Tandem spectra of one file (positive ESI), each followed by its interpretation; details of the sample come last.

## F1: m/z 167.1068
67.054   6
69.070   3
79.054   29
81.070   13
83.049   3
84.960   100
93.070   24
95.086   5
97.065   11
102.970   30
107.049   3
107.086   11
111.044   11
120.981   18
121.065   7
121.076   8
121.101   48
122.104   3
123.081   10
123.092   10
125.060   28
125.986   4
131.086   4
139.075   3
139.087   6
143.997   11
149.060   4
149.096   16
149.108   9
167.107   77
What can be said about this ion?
C10H15O2+; most likely C10H14O2 as [M+H]+. No structure assigned. RT 101 s.
Peaks: m/z 67.054 C5H7+ | m/z 79.054 C6H7+ loss of C4H8O2 | m/z 81.070 C6H9+ loss of C4H6O2 | m/z 93.070 C7H9+ loss of C3H6O2 | m/z 95.086 C7H11+ loss of C3H4O2 | m/z 97.065 C6H9O+ loss of C4H6O | m/z 107.086 C8H11+ loss of C2H4O2 | m/z 111.044 C6H7O2+ loss of C4H8 | m/z 121.065 C8H9O+ loss of C2H6O | m/z 121.101 C9H13+ loss of CH2O2 | m/z 123.081 C8H11O+ loss of C2H4O | m/z 125.060 C7H9O2+ loss of C3H6 | m/z 131.086 C10H11+ loss of 2 H2O | m/z 149.096 C10H13O+ loss of H2O | m/z 167.107 C10H15O2+ (precursor)
Structure candidates for C10H14O2 [M+H]+, most likely first: Perillic acid, C=C(C)C1CC=C(C(=O)O)CC1 0.20 | myrtenic acid, CC1(C)C2CC=C(C(=O)O)C1C2 0.06 | other 0.74

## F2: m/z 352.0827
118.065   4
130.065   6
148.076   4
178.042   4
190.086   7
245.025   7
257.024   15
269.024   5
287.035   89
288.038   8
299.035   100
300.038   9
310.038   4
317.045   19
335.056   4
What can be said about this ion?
[M+NH4]+ of C13H16Cl2N2O4; best candidate, uncertain: CC(=O)Nc1ccc(C(O)C(CO)NC(=O)C(Cl)Cl)cc1. Likely class: Benzene and substituted derivatives. RT 102 s.
Peaks: m/z 130.065 C9H8N+ | m/z 178.042 C10H9ClN+ | m/z 190.086 C11H12NO2+ | m/z 245.025 C10H11Cl2N2O+ | m/z 257.024 C11H11Cl2N2O+ loss of C2H9NO3 | m/z 269.024 C12H11Cl2N2O+ loss of CH9NO3 | m/z 287.035 C12H13Cl2N2O2+ loss of CH7NO2 | m/z 299.035 C13H13Cl2N2O2+ loss of 2 H2O + NH3 | m/z 317.045 C13H15Cl2N2O3+ loss of H2O + NH3 | m/z 335.056 C13H17Cl2N2O4+ loss of NH3
Structure candidates for C13H16Cl2N2O4 [M+NH4]+, most likely first: CC(=O)Nc1ccc(C(O)C(CO)NC(=O)C(Cl)Cl)cc1 0.67 | CC(=O)Nc1cccc(C(O)C(CO)NC(=O)C(Cl)Cl)c1 (in silico) 0.03 | other 0.30

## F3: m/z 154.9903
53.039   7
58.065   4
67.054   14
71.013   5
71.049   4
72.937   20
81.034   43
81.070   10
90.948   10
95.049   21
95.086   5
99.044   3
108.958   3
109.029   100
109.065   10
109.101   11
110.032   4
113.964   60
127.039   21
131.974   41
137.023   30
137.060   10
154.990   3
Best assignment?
Probably not a sample metabolite as such: iron adduct ion, FeC4H7N2O+. RT 102 s.

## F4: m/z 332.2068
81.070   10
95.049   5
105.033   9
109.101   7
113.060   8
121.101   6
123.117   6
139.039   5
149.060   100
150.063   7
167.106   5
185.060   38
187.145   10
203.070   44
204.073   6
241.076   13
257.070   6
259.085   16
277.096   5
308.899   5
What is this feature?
Tentative composition C16H30NO6+. A better scan would help confirm this. RT 103 s.

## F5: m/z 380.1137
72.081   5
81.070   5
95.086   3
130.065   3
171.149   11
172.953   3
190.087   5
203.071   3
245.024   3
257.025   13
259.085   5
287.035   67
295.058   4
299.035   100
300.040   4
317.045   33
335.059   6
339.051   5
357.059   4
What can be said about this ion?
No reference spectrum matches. Formula candidates: C19H20ClN3NaO2+ 0.18; C14H18N7O4S+ 0.08. By mass alone: 171.149 C9H19N2O+. RT 104 s.

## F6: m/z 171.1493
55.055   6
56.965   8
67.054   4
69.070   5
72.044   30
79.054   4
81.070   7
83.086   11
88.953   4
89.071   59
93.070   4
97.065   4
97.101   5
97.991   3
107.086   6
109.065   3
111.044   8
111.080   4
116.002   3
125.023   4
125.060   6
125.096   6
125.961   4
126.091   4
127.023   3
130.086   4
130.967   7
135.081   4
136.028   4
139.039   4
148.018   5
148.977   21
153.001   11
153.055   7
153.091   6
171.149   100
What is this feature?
C9H19N2O+; most likely C9H18N2O as [M+H]+. No structure assigned. RT 106 s.
Peaks: m/z 55.055 C4H7+ | m/z 67.054 C5H7+ | m/z 69.070 C5H9+ | m/z 72.044 C3H6NO+ loss of C6H13N | m/z 79.054 C6H7+ loss of C3H12N2O | m/z 81.070 C6H9+ loss of C3H10N2O | m/z 83.086 C6H11+ loss of C3H8N2O | m/z 89.071 C3H9N2O+ loss of C6H10 | m/z 93.070 C7H9+ loss of C2H10N2O | m/z 97.065 C6H9O+ loss of C3H10N2 | m/z 97.101 C7H13+ loss of C2H6N2O | m/z 107.086 C8H11+ loss of CH8N2O | m/z 111.080 C7H11O+ loss of C2H8N2 | m/z 125.096 C8H13O+ loss of CH6N2 | m/z 126.091 C7H12NO+ loss of C2H7N | m/z 171.149 C9H19N2O+ (precursor)

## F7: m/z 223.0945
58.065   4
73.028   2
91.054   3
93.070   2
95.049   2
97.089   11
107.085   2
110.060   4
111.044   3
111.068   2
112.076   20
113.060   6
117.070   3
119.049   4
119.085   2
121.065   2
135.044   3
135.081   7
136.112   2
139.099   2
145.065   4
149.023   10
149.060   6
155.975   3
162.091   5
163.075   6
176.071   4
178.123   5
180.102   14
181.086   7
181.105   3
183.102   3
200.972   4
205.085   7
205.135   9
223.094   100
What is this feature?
Tentative composition C10H16NaO4+. A better scan would help confirm this. RT 113 s.

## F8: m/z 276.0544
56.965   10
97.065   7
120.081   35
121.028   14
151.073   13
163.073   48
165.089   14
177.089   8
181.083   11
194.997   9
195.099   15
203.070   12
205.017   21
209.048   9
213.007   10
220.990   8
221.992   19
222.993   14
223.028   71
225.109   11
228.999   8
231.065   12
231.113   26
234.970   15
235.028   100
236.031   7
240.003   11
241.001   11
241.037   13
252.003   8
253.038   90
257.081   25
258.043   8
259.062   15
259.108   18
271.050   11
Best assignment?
Reads as metal adduct ion. RT 114 s.

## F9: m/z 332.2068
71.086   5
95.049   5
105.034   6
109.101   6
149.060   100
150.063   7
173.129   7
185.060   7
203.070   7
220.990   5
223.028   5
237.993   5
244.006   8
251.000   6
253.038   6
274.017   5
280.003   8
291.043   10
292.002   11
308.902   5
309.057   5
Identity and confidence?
Tentative composition C16H30NO6+. RT 114 s.
Peaks: m/z 71.086 C5H11+ | m/z 95.049 C6H7O+ | m/z 105.034 C7H5O+ | m/z 109.101 C8H13+ | m/z 149.060 C9H9O2+

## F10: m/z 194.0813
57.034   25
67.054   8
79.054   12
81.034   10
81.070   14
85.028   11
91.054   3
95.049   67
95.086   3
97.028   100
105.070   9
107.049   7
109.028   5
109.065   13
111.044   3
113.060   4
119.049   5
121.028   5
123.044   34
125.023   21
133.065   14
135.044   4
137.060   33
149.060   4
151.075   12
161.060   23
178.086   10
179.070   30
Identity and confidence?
Ion formula C10H12NO3+; adduct and structure open. A better scan would help confirm this. RT 117 s.
Peaks: m/z 57.034 C3H5O+ | m/z 67.054 C5H7+ | m/z 79.054 C6H7+ | m/z 81.034 C5H5O+ | m/z 81.070 C6H9+ | m/z 85.028 C4H5O2+ | m/z 95.049 C6H7O+ loss of C4H5NO2 | m/z 97.028 C5H5O2+ loss of C5H7NO | m/z 105.070 C8H9+ loss of C2H3NO3 | m/z 107.049 C7H7O+ loss of C3H5NO2 | m/z 109.028 C6H5O2+ loss of C4H7NO | m/z 109.065 C7H9O+ loss of C3H3NO2 | m/z 119.049 C8H7O+ loss of C2H5NO2 | m/z 121.028 C7H5O2+ loss of C3H7NO | m/z 123.044 C7H7O2+ loss of C3H5NO | m/z 125.023 C6H5O3+ loss of C4H7N | m/z 133.065 C9H9O+ loss of CH3NO2 | m/z 137.060 C8H9O2+ loss of C2H3NO | m/z 151.075 C9H11O2+ loss of HNCO

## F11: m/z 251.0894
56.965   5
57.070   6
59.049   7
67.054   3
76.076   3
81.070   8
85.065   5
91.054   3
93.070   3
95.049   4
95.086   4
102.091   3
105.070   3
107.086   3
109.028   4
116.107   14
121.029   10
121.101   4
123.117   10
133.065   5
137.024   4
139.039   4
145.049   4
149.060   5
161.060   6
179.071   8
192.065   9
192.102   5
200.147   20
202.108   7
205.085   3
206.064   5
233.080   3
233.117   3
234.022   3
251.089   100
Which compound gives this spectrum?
C11H16NaO5+; most likely C11H16O5 as [M+Na]+. No structure assigned. A better scan would help confirm this. RT 120 s.
Peaks: m/z 57.070 C4H9+ | m/z 59.049 C3H7O+ | m/z 67.054 C5H7+ | m/z 81.070 C6H9+ | m/z 85.065 C5H9O+ | m/z 91.054 C7H7+ | m/z 93.070 C7H9+ | m/z 95.049 C6H7O+ | m/z 95.086 C7H11+ | m/z 105.070 C8H9+ | m/z 107.086 C8H11+ | m/z 109.028 C6H5O2+ | m/z 121.029 C7H5O2+ | m/z 121.101 C9H13+ | m/z 123.117 C9H15+ | m/z 133.065 C9H9O+ | m/z 137.024 C7H5O3+ | m/z 139.039 C7H7O3+ | m/z 149.060 C9H9O2+ | m/z 161.060 C10H9O2+ loss of CH7NaO3 | m/z 179.071 C10H11O3+ loss of CH5NaO2 | m/z 251.089 C11H16NaO5+ (precursor)

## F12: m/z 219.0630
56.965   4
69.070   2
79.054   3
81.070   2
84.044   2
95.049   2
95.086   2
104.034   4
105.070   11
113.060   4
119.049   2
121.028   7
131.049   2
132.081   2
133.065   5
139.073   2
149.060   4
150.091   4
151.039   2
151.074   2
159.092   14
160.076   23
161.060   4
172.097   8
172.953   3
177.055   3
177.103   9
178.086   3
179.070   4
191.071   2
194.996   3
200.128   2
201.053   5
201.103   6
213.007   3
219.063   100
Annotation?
Tentative composition C10H12NaO4+. RT 122 s.

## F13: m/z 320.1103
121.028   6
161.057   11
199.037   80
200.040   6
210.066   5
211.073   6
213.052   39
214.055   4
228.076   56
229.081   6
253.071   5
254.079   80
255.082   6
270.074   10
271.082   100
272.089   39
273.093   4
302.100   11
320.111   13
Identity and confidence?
C14H19NNaO6+; most likely C14H19NO6 as [M+Na]+. No structure assigned. RT 122 s.
Peaks: m/z 121.028 C7H5O2+ | m/z 161.057 C8H10NaO2+ | m/z 199.037 C10H8NaO3+ | m/z 211.073 C12H12NaO2+ | m/z 213.052 C11H10NaO3+ | m/z 228.076 C12H13NaO3+• | m/z 253.071 C12H13O6+ loss of C2H6NNa | m/z 272.089 C13H15NNaO4+ loss of CH4O2 | m/z 302.100 C14H17NNaO5+ loss of H2O | m/z 320.111 C14H19NNaO6+ (precursor)

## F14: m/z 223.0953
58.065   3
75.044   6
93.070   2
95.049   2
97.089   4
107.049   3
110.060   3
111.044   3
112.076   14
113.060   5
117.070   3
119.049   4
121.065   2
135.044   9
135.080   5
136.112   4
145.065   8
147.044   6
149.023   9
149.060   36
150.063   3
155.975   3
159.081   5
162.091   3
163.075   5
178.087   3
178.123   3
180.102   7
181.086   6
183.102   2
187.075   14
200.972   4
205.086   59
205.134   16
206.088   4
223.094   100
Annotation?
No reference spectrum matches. No formula scored well. Mass differences fit H2O to 205.086, C2H2O to 181.086. By mass alone: 135.080 C9H11O+, 113.060 C6H9O2+, 112.076 C6H10NO+, 75.044 C3H7O2+. RT 123 s.

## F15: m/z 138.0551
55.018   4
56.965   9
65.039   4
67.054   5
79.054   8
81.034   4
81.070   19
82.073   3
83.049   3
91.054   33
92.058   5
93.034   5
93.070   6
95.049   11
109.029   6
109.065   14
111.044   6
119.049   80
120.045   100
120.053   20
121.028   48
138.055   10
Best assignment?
Ion formula C7H8NO2+; adduct and structure open. RT 124 s.

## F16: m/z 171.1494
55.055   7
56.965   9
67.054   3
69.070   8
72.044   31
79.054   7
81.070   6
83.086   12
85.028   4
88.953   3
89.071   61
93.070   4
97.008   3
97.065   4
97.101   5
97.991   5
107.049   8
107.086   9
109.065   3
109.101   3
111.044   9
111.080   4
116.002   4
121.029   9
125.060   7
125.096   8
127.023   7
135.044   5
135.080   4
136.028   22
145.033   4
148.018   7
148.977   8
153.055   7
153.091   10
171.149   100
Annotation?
C9H19N2O+; most likely C9H18N2O as [M+H]+. No structure assigned. RT 127 s.
Peaks: m/z 55.055 C4H7+ | m/z 67.054 C5H7+ | m/z 69.070 C5H9+ | m/z 72.044 C3H6NO+ loss of C6H13N | m/z 79.054 C6H7+ loss of C3H12N2O | m/z 81.070 C6H9+ loss of C3H10N2O | m/z 83.086 C6H11+ loss of C3H8N2O | m/z 89.071 C3H9N2O+ loss of C6H10 | m/z 93.070 C7H9+ loss of C2H10N2O | m/z 97.065 C6H9O+ loss of C3H10N2 | m/z 97.101 C7H13+ loss of C2H6N2O | m/z 107.086 C8H11+ loss of CH8N2O | m/z 109.101 C8H13+ loss of CH6N2O | m/z 111.080 C7H11O+ loss of C2H8N2 | m/z 125.096 C8H13O+ loss of CH6N2 | m/z 171.149 C9H19N2O+ (precursor)

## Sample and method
Instrument: Q Exactive
Preparation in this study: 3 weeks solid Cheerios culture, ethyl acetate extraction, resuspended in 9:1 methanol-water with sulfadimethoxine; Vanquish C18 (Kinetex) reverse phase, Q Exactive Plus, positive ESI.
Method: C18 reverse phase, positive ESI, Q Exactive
Run type: pooled QC
Dataset: Chemical and Genetic Fungal Diversity
